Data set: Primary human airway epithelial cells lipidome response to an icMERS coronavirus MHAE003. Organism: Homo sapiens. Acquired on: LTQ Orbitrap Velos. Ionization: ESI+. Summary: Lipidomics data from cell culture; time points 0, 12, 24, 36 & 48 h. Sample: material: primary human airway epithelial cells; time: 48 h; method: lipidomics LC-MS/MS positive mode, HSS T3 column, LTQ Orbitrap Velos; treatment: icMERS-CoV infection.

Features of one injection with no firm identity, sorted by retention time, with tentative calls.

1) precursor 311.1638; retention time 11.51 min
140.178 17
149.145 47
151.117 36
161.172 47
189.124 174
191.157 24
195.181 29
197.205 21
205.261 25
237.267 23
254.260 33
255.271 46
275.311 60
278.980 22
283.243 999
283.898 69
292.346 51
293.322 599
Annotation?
Ion formula C20H23O3+; adduct and structure open. A better scan would help confirm this. Much of the strong signal is not assigned to this ion.

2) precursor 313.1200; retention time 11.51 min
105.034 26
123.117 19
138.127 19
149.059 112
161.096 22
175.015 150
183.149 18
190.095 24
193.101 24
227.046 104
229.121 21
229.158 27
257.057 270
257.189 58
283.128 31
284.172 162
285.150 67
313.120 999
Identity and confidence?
Neutral losses: C4H8 to 257.057. By mass alone: 138.127 C9H16N+, 123.117 C9H15+.

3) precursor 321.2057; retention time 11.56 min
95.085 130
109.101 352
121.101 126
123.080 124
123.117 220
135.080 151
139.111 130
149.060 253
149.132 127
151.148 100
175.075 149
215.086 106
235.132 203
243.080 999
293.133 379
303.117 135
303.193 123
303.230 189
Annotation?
Fragments: 149.060 C9H9O2+, 123.117 C9H15+, 109.101 C8H13+. Tentative composition C19H29O4+.

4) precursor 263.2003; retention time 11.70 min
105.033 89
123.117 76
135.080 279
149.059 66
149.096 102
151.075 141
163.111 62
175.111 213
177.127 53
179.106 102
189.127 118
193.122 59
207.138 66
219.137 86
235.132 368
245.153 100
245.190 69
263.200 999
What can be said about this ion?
Tentative composition C17H27O2+.

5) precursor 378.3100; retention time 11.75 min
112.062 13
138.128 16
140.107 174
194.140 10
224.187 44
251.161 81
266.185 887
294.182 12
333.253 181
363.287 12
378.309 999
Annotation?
Tentative formulas, best first: C22H40N3O2+ (score 0.59, explains 92%). Top candidate: [M+H]+ of C22H39N3O2. If C22H40N3O2+: peaks explained: 333.253 C20H33N2O2+, 266.185 C14H24N3O2+. Neutral losses: C2H7N to 333.253.

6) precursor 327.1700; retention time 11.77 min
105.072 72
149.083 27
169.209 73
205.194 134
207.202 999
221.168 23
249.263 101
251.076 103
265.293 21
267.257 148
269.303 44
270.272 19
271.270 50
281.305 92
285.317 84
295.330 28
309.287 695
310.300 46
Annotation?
Tentative composition C19H28KO2+. Another ion of the same compound would help confirm this. Much of the strong signal is not assigned to this ion.

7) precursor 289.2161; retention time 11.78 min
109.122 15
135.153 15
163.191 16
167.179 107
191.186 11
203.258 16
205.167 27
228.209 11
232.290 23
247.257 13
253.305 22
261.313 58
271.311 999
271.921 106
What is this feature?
Ion formula C19H29O2+; adduct and structure open. A better scan would help confirm this. Much of the strong signal is not assigned to this ion.

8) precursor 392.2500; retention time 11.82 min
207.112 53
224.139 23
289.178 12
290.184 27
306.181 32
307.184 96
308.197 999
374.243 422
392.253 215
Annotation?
Tentative formulas, best first: C19H35N3NaO4+ (score 0.22, explains 100%).

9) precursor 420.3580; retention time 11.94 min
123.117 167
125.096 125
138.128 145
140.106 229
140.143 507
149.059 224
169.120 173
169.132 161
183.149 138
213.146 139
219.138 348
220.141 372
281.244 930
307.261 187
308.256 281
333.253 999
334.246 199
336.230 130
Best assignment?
Tentative formulas, best first: C25H46N3O2+ (score 0.16, explains 86%). By mass alone: 140.143 C9H18N+, 138.128 C9H16N+, 123.117 C9H15+.

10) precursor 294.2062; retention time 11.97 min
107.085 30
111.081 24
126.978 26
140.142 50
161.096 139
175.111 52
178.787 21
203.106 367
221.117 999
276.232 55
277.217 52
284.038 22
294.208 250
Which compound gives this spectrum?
C17H28NO3+; most likely C17H24O3 as [M+NH4]+. No structure assigned.

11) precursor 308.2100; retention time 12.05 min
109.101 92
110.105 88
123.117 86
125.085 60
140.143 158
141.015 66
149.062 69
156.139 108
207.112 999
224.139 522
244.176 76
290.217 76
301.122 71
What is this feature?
By mass alone: 156.139 C9H18NO+, 140.143 C9H18N+, 123.117 C9H15+, 109.101 C8H13+.

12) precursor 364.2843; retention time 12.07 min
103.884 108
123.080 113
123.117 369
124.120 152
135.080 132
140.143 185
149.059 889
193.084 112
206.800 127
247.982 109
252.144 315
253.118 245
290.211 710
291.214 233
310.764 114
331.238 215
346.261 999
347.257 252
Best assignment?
Ion formula C22H38NO3+; adduct and structure open. A better scan would help confirm this.

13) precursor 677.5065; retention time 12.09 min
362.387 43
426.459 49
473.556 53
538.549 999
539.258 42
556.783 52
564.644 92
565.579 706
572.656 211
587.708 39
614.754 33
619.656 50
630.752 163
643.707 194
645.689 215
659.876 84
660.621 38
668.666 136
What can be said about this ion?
Tentative composition C37H74O8P+. A better scan would help confirm this. Much of the strong signal is not assigned to this ion.

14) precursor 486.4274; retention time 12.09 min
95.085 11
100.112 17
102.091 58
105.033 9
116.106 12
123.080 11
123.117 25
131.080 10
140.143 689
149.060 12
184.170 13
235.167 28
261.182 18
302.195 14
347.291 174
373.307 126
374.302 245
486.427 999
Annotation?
Tentative composition C28H52N7+.
Ranked candidates for C28H51N7 [M+H]+: CCCCCCCCN(c1nc(N2CCCC2)nc(N2CCCC2)n1)C1CC(C)(C)NC(C)(C)C1, p=0.18; something else, p=0.82

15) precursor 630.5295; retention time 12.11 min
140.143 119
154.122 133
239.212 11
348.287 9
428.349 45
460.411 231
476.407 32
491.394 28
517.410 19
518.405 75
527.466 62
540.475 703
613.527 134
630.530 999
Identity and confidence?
Reads as inorganic or metal-containing ion. A better scan would help confirm this.

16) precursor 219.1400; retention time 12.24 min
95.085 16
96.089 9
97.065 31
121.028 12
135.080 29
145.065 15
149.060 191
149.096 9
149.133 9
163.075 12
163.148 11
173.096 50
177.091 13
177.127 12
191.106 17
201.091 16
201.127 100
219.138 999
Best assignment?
Fragments: 201.127 C14H17O+, 191.106 C12H15O2+, 173.096 C12H13O+, 149.060 C9H9O2+, 135.080 C9H11O+, 97.065 C6H9O+. C14H19O2+; most likely C14H18O2 as [M+H]+. No structure assigned.

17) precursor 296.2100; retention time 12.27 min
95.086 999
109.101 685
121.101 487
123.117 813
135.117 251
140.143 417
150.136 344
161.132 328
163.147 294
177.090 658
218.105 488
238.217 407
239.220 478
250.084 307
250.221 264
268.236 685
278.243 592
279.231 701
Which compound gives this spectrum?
By mass alone: 163.147 C12H19+, 161.132 C12H17+, 140.143 C9H18N+, 135.117 C10H15+, 123.117 C9H15+, 121.101 C9H13+, 109.101 C8H13+, 95.086 C7H11+.

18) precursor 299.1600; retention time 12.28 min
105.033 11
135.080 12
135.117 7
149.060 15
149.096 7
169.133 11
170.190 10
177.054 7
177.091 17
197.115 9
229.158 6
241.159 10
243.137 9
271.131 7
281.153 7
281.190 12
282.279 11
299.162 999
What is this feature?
C17H24NaO3+; most likely C17H24O3 as [M+Na]+. No structure assigned. Another ion of the same compound would help confirm this.

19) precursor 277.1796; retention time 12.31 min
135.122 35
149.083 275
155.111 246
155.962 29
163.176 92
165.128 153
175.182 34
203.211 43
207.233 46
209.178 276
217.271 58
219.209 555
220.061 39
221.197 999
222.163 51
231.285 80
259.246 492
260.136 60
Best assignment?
Ion formula C17H25O3+; adduct and structure open. A better scan would help confirm this. Much of the strong signal is not assigned to this ion.

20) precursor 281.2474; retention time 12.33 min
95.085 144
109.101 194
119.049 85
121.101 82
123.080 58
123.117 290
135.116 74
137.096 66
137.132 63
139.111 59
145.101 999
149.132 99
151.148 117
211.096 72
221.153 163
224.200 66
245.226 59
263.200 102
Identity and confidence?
Main product ions: 145.101 C11H13+, 123.117 C9H15+. C18H33O2+; most likely C18H32O2 as [M+H]+. No structure assigned.

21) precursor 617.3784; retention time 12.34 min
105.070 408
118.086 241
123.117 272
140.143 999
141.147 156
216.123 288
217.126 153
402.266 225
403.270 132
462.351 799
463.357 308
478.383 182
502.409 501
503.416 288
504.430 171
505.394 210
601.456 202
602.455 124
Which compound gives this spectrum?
By mass alone: 140.143 C9H18N+, 123.117 C9H15+, 118.086 C5H12NO2+, 105.070 C8H9+.

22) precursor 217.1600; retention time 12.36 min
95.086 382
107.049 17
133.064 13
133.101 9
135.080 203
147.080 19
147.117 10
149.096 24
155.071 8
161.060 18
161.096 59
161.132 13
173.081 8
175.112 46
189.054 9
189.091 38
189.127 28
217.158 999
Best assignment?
C15H21O+; most likely C15H20O as [M+H]+. No structure assigned.

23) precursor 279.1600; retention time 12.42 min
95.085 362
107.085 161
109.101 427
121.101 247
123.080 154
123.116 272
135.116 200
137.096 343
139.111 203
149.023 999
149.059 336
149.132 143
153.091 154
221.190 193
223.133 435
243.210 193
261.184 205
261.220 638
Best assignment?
Tentative composition C16H23O4+. A better scan would help confirm this.

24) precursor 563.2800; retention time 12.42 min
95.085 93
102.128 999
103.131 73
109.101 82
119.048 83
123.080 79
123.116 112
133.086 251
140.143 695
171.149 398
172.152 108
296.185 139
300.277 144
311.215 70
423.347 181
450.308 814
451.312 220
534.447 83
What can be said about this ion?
By mass alone: 140.143 C9H18N+, 123.116 C9H15+, 109.101 C8H13+, 102.128 C6H16N+, 95.085 C7H11+.

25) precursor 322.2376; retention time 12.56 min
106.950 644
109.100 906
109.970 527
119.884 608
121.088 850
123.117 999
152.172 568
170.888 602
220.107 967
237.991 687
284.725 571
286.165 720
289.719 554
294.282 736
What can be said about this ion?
Tentative composition C19H32NO3+.
